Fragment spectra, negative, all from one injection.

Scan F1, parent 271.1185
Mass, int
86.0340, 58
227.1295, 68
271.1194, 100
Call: Ion formula probably C13H19O6-. This scan alone may not settle the call. The spectrum may be mixed. It comes off at 1277 s. CE 30.
Peaks: 271.1194: precursor; 227.1295: C12H19O4- (loss of CO2)

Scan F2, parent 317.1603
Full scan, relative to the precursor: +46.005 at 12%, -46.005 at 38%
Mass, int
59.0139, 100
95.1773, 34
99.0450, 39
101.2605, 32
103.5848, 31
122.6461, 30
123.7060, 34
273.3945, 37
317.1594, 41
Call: Ion formula probably C15H25O7-. Much of the strong signal is not assigned to this ion. It comes off at 1278 s. CE 30.

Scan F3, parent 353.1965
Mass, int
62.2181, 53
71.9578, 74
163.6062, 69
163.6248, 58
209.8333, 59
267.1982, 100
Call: Ion formula probably C19H29O6-. Much of the strong signal is not assigned to this ion. The spectrum may be mixed. It comes off at 1278 s. CE 30.

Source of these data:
Sample origin: Caenorhabditis elegans
Acquired on: Thermo Orbitrap ID-X Tribrid
Study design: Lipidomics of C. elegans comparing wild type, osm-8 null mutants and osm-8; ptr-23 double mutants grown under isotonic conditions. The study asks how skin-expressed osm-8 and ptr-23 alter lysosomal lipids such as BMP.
Genotype: osm-8(dr170) mutant
Material: whole worms (day 1 adults)
Time: day 1 adult
Method: negative mode lipidomics, C18
Medium: NGM plates with OP50, 51 mM NaCl
Project: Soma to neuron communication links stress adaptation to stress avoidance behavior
